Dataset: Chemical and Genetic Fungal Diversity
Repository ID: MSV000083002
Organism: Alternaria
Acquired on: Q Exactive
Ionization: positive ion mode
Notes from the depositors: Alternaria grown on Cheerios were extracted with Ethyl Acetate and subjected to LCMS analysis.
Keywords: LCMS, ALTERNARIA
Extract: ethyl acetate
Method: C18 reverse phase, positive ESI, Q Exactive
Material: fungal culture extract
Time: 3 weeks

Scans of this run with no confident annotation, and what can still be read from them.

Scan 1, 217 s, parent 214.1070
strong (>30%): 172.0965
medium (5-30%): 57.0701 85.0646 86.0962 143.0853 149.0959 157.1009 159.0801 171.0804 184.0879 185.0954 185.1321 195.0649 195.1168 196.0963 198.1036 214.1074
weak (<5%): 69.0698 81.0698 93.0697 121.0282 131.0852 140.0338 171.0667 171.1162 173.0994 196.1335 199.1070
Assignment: Likely formula C10H15NO4 ([M+H]+, ion C10H16NO4+). Confidence 0.76.
Assigned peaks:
57.0701 C4H9+ loss of C6H7NO4
81.0698 C6H9+ loss of C4H7NO4
85.0646 C5H9O+ loss of C5H7NO3
86.0962 C5H12N+ loss of C5H4O4
140.0338 C6H6NO3+ loss of C4H10O
172.0965 C8H14NO3+ loss of C2H2O
196.0963 C10H14NO3+ loss of H2O
214.1074 C10H16NO4+ (precursor)

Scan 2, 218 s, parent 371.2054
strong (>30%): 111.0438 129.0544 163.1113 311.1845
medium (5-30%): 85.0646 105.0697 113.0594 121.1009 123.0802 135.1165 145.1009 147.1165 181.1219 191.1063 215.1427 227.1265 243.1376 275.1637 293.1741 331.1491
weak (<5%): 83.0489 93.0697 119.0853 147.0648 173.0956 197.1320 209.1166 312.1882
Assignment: Likely formula C19H30O7 ([M+H]+, ion C19H31O7+). Confidence 0.88.
Assigned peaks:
83.0489 C5H7O+
85.0646 C5H9O+
93.0697 C7H9+
105.0697 C8H9+
111.0438 C6H7O2+
113.0594 C6H9O2+
119.0853 C9H11+
123.0802 C8H11O+
129.0544 C6H9O3+
135.1165 C10H15+
145.1009 C11H13+
147.0648 C6H11O4+
163.1113 C11H15O+
173.0956 C12H13O+ loss of C7H18O6
181.1219 C11H17O2+ loss of C8H14O5
191.1063 C12H15O2+ loss of C7H16O5
197.1320 C15H17+ loss of C4H14O7
209.1166 C12H17O3+ loss of C7H14O4
227.1265 C12H19O4+ loss of C7H12O3
243.1376 C16H19O2+ loss of C3H12O5
275.1637 C17H23O3+ loss of C2H8O4
293.1741 C17H25O4+ loss of C2H6O3
311.1845 C17H27O5+ loss of C2H4O2

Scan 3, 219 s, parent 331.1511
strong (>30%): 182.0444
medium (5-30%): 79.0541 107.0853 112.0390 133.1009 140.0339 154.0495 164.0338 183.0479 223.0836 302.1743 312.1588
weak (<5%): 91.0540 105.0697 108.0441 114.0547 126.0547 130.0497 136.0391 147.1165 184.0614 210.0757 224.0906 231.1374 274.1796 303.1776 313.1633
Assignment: Ion formula probably C17H24NaO5+. This ion alone may not settle the call.

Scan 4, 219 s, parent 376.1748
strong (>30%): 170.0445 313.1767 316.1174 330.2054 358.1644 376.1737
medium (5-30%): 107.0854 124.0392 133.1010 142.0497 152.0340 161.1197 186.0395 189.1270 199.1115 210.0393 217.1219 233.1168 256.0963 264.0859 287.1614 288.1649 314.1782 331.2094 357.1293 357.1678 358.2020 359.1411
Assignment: Likely formula C20H25NO6 ([M+H]+, ion C20H26NO6+). Confidence 0.86.
Assigned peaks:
107.0854 C8H11+
124.0392 C6H6NO2+
142.0497 C6H8NO3+
152.0340 C7H6NO3+
161.1197 C11H15N+•
170.0445 C7H8NO4+
186.0395 C7H8NO5+ loss of C13H18O
189.1270 C13H17O+ loss of C7H9NO5
199.1115 C14H15O+ loss of C6H11NO5
210.0393 C9H8NO5+ loss of C11H18O
217.1219 C14H17O2+ loss of C6H9NO4
233.1168 C14H17O3+ loss of C6H9NO3
256.0963 C15H14NO3+ loss of C5H12O3
264.0859 C13H14NO5+ loss of C7H12O
316.1174 C17H18NO5+ loss of C3H8O
358.1644 C20H24NO5+ loss of H2O
376.1737 C20H26NO6+ (precursor)

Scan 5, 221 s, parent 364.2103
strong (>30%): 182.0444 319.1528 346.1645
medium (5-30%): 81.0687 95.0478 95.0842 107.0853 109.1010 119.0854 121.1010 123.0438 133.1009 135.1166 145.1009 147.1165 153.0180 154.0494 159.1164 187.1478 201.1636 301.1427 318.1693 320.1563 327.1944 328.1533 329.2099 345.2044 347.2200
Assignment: Ion formula probably C20H30NO5+. A better scan would help confirm this. Confidence 0.73.
Assigned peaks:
81.0687 C6H9+
107.0853 C8H11+
109.1010 C8H13+
119.0854 C9H11+
123.0438 C7H7O2+
135.1166 C10H15+
145.1009 C11H13+
153.0180 C7H5O4+
154.0494 C7H8NO3+
159.1164 C12H15+
182.0444 C8H8NO4+ loss of C12H22O
187.1478 C14H19+ loss of C6H11NO5
201.1636 C15H21+ loss of C5H9NO5
301.1427 C18H21O4+ loss of C2H9NO
318.1693 C18H24NO4+ loss of C2H6O
319.1528 C18H23O5+ loss of C2H7N

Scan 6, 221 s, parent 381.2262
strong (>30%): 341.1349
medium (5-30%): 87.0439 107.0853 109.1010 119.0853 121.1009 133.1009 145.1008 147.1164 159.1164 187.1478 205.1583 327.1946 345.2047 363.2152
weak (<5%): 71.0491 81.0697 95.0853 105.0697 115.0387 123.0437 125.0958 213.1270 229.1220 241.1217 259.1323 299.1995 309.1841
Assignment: Likely formula C21H32O6 ([M+H]+, ion C21H33O6+). Much of the strong signal is not assigned to this ion.

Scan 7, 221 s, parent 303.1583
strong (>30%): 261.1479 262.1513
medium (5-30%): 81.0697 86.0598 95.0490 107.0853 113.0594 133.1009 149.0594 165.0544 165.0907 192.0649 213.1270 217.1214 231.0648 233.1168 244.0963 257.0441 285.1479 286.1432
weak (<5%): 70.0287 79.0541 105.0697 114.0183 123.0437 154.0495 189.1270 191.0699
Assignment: Likely formula C18H22O4 ([M+H]+, ion C18H23O4+). Confidence 0.83.
Assigned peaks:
79.0541 C6H7+
81.0697 C6H9+
95.0490 C6H7O+
107.0853 C8H11+ loss of C10H12O4
113.0594 C6H9O2+ loss of C12H14O2
123.0437 C7H7O2+ loss of C11H16O2
149.0594 C9H9O2+ loss of C9H14O2
165.0544 C9H9O3+ loss of C9H14O
165.0907 C10H13O2+ loss of C8H10O2
213.1270 C15H17O+ loss of C3H6O3
217.1214 C14H17O2+ loss of C4H6O2
231.0648 C13H11O4+ loss of C5H12
233.1168 C14H17O3+ loss of C4H6O
261.1479 C16H21O3+ loss of C2H2O
285.1479 C18H21O3+ loss of H2O
Structure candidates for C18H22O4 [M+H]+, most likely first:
Solanapyrone A, COc1cc(C2C(C)C=CC3CCCCC32)oc(=O)c1C=O, p=5%
CC12CCCC3C(C1)c1c(cc(O)c(C=O)c1OC3(C)C)O2, p=4%
C=C(C)C1CCC2(C)CC1c1c(O)cc(O)c(C(C)=O)c1O2, p=4%
CC(=O)c1c(O)cc2c3c1OC(C)(C)C1CCC(C)(CC31)O2, p=4%
CC(=O)c1c(O)cc2c3c1OC1(C)CCC(C3C1)C(C)(C)O2, p=3%
other, p=80%

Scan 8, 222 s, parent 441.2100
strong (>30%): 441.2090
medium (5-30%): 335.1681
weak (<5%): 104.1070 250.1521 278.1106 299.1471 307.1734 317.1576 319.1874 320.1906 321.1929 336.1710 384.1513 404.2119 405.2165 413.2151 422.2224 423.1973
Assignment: Likely formula C21H30N4O5 ([M+Na]+, ion C21H30N4NaO5+). Confidence 0.79.
Assigned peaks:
104.1070 C5H14NO+
250.1521 C11H21N3NaO2+ loss of C10H9NO3
278.1106 C11H17N3NaO4+ loss of C10H13NO
299.1471 C14H20N4NaO2+ loss of C7H10O3
307.1734 C13H24N4NaO3+ loss of C8H6O2
317.1576 C14H22N4NaO3+ loss of C7H8O2
319.1874 C17H28NaO4+ loss of C4H2N4O
335.1681 C14H24N4NaO4+ loss of C7H6O
384.1513 C18H23N3NaO5+ loss of C3H7N
413.2151 C20H30N4NaO4+ loss of CO
441.2090 C21H30N4NaO5+ (precursor)

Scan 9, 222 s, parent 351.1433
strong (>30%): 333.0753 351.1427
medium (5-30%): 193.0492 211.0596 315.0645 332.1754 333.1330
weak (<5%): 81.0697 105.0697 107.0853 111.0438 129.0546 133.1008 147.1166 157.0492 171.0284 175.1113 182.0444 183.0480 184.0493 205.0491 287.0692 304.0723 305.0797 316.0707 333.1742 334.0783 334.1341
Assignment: The ion is C18H23O7+. A better scan would help confirm this.

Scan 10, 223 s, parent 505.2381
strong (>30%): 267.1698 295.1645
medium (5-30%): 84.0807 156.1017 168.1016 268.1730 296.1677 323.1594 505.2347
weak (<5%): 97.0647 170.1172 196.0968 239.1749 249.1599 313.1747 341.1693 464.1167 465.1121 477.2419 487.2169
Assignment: Fragments with one fitting formula: 156.1017 C8H14NO2+, 84.0807 C5H10N+. Formula: undetermined. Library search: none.

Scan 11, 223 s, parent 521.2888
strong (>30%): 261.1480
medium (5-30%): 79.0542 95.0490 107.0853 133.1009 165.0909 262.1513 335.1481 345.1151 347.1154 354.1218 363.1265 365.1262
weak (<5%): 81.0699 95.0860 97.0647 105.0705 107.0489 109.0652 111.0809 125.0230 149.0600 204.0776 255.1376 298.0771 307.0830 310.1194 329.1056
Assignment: The ion at 261.1480 would be the monomer if this is a proton-bound dimer. Fragments with one fitting formula: 165.0909 C10H13O2+, 107.0853 C8H11+, 95.0490 C6H7O+, 79.0542 C6H7+. Formula: undetermined. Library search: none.

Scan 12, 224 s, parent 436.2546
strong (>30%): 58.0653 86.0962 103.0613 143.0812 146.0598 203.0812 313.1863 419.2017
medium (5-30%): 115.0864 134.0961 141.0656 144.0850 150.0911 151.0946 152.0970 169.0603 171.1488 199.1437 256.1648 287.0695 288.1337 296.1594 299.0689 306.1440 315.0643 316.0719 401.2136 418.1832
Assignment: Ion formula probably C21H34N5O5+. This ion alone may not settle the call. Confidence 0.81.
Assigned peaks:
58.0653 C3H8N+
86.0962 C5H12N+
115.0864 C5H11N2O+
134.0961 C9H12N+
141.0656 C6H9N2O2+
143.0812 C6H11N2O2+
146.0598 C9H8NO+
150.0911 C9H12NO+
169.0603 C7H9N2O3+
171.1488 C9H19N2O+
199.1437 C10H19N2O2+
203.0812 C11H11N2O2+
256.1648 C12H22N3O3+ loss of C9H12N2O2
288.1337 C15H18N3O3+ loss of C6H16N2O2
296.1594 C14H22N3O4+ loss of C7H12N2O
306.1440 C15H20N3O4+ loss of C6H14N2O
313.1863 C14H25N4O4+ loss of C7H9NO

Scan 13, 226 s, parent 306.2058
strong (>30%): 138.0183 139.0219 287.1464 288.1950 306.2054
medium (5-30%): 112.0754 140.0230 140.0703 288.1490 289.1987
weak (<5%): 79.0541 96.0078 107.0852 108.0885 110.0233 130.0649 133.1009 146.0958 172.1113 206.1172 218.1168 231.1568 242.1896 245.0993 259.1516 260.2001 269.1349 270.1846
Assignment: Likely formula C18H27NO3 ([M+H]+, ion C18H28NO3+). Confidence 0.80.
Assigned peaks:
112.0754 C6H10NO+ loss of C12H18O2
138.0183 C6H4NO3+ loss of C12H24
140.0703 C7H10NO2+ loss of C11H18O
260.2001 C17H26NO+ loss of CH2O2
270.1846 C18H24NO+ loss of 2 H2O
288.1950 C18H26NO2+ loss of H2O
306.2054 C18H28NO3+ (precursor)

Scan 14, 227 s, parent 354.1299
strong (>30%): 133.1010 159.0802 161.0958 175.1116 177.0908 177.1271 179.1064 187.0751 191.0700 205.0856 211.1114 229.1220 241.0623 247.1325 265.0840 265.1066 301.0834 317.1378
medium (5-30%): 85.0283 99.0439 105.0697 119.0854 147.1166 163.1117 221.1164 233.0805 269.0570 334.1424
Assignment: Likely calcium adduct ion: CaC11H26N2O8+. Confidence 0.66.

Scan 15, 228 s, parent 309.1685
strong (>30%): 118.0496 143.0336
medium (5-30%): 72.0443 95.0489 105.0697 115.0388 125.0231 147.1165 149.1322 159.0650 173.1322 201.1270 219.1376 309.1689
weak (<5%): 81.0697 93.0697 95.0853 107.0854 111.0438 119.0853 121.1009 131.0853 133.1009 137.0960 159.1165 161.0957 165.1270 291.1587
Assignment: Ion formula probably C17H25O5+. A better scan would help confirm this. Much of the strong signal is not assigned to this ion.

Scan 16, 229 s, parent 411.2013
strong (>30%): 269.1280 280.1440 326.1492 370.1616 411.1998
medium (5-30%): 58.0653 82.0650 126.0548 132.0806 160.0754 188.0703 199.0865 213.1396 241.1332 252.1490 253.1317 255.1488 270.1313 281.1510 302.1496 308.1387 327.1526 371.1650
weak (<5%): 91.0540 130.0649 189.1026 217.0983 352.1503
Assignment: Ion formula probably C21H31O8+. A better scan would help confirm this.

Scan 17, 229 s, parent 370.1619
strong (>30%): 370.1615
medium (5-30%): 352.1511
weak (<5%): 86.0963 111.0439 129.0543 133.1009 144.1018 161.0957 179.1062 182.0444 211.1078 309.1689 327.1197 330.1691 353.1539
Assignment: Likely formula C19H25NO5 ([M+Na]+, ion C19H25NNaO5+). Confidence 0.83.
Assigned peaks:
86.0963 C5H12N+
111.0439 C6H7O2+
129.0543 C6H9O3+
144.1018 C7H14NO2+
161.0957 C11H13O+
179.1062 C11H15O2+ loss of C8H10NNaO3
182.0444 C8H8NO4+ loss of C11H17NaO
327.1197 C17H20NaO5+ loss of C2H5N
330.1691 C19H24NO4+ loss of HNaO
352.1511 C19H23NNaO4+ loss of H2O
370.1615 C19H25NNaO5+ (precursor)

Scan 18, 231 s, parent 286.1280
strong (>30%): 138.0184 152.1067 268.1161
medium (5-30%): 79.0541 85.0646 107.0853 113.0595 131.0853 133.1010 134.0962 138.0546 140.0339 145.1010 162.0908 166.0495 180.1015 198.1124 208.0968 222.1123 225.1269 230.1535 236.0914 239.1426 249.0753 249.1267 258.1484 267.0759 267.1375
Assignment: Likely formula C13H19NO6 ([M+H]+, ion C13H20NO6+). Confidence 0.81.
Assigned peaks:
79.0541 C6H7+
85.0646 C5H9O+
107.0853 C8H11+ loss of C5H9NO6
113.0595 C6H9O2+ loss of C7H11NO4
131.0853 C10H11+ loss of C3H9NO6
134.0962 C9H12N+ loss of C4H8O6
138.0184 C6H4NO3+ loss of C7H16O3
138.0546 C7H8NO2+ loss of C6H12O4
140.0339 C6H6NO3+ loss of C7H14O3
145.1010 C11H13+ loss of C2H7NO6
152.1067 C9H14NO+ loss of C4H6O5
162.0908 C10H12NO+ loss of C3H8O5
166.0495 C8H8NO3+ loss of C5H12O3
180.1015 C10H14NO2+ loss of C3H6O4
198.1124 C10H16NO3+ loss of C3H4O3
208.0968 C11H14NO3+ loss of C2H6O3
222.1123 C12H16NO3+ loss of CH2O2 + H2O
236.0914 C12H14NO4+ loss of CH6O2

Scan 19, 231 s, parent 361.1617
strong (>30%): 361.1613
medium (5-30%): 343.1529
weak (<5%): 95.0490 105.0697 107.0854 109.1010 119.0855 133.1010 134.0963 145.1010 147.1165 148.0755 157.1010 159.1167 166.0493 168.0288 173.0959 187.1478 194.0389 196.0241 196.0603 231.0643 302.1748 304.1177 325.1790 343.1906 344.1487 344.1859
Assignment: Ion formula probably C18H26NaO6+.
